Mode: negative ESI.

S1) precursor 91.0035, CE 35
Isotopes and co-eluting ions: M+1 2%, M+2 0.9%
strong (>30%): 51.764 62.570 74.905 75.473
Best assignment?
Reads as inorganic or metal-containing ion. A better scan would help confirm this. It comes off at 790 s.

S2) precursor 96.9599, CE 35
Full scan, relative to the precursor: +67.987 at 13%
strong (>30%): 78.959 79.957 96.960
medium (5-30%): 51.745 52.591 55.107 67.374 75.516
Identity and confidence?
Reads as inorganic or metal-containing ion. A better scan would help confirm this. It comes off at 793 s.

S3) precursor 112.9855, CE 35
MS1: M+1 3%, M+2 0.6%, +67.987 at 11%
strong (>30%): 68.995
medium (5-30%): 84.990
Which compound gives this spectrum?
[M-H]- of C2HF3O2, probably Trifluoroacetic acid, O=C(O)C(F)(F)F. Likely class: Carboxylic acids and derivatives. It comes off at 794 s.
Assigned peaks: 84.990 CF3O- (CO lost) | 68.995 CF3- (CO2 lost)
Possible structures for C2HF3O2 [M-H]- (probability): Trifluoroacetic acid, O=C(O)C(F)(F)F, p=77% | something else, p=23%

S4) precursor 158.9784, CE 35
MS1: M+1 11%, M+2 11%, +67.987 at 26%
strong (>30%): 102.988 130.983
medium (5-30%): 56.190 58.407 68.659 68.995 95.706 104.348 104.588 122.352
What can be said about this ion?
Reads as magnesium adduct ion (MgC3H3O6-). A better scan would help confirm this. It comes off at 790 s.

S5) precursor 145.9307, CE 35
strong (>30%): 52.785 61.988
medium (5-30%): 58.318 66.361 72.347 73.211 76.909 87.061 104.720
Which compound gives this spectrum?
Reads as inorganic or metal-containing ion. A better scan would help confirm this. It comes off at 796 s.

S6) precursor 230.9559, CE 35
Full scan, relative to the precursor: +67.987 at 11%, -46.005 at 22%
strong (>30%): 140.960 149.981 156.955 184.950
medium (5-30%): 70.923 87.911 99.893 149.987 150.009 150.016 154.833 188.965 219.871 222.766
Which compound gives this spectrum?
Reads as inorganic or metal-containing ion. It comes off at 788 s.

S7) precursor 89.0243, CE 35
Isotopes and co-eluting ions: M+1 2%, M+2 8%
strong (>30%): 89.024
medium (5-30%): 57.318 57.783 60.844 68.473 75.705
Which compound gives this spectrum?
Composition C3H5O3-; not identified further. A better scan would help confirm this. It comes off at 794 s.

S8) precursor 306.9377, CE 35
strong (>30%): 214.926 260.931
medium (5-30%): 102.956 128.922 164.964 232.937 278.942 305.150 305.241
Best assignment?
Reads as inorganic or metal-containing ion. It comes off at 790 s.

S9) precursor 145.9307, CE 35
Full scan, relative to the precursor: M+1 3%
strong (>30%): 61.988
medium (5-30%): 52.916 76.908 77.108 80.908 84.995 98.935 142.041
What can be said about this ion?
Reads as inorganic or metal-containing ion. It comes off at 791 s.

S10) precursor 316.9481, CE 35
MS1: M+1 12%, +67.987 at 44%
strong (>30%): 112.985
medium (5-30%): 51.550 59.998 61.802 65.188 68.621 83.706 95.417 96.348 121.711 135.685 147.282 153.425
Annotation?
Reads as inorganic or metal-containing ion. A better scan would help confirm this. It comes off at 797 s.

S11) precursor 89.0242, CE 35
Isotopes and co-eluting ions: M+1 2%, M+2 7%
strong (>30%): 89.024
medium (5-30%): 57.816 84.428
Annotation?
Composition C3H5O3-; not identified further. A better scan would help confirm this. It comes off at 789 s.

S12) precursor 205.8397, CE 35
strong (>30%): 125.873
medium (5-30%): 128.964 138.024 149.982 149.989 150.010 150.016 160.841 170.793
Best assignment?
Reads as inorganic or metal-containing ion. It comes off at 792 s.

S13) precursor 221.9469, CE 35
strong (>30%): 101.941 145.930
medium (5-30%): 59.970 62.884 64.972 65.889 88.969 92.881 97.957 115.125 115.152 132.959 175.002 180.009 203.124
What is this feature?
Reads as inorganic or metal-containing ion. It comes off at 793 s.

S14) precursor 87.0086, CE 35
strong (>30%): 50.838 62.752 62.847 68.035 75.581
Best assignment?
Composition C3H3O3-; not identified further. May be an in-source fragment. Much of the strong signal is not assigned to this ion. It comes off at 790 s.

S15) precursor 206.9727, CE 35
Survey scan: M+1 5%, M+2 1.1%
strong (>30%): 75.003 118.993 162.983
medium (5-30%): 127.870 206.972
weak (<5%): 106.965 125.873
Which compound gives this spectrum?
Reads as inorganic or metal-containing ion. A better scan would help confirm this. It comes off at 792 s.

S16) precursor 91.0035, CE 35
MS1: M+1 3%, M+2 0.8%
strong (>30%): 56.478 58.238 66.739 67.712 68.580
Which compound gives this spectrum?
Reads as inorganic or metal-containing ion. A better scan would help confirm this. It comes off at 794 s.

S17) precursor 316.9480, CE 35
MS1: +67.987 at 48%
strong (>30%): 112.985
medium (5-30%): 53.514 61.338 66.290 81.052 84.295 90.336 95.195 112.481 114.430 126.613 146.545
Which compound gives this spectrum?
Reads as salt cluster ion (C5H5O10Na4-). A better scan would help confirm this. It comes off at 792 s.

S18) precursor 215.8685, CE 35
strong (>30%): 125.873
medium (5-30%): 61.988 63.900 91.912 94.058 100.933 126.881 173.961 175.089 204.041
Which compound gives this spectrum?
Reads as inorganic or metal-containing ion. It comes off at 797 s.

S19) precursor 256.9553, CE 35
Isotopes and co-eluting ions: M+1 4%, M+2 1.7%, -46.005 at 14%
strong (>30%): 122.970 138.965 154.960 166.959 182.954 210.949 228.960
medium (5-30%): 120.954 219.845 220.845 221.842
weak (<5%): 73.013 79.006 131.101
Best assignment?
Reads as inorganic or metal-containing ion. It comes off at 794 s.

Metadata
Species: Vibrio cholerae
MS platform: Thermo Fusion Orbitrap
Sample: material: bacterial cells; strain: N16961 background; method: rp neg; factor: mutanat; sample source: Bacterial origin
Title: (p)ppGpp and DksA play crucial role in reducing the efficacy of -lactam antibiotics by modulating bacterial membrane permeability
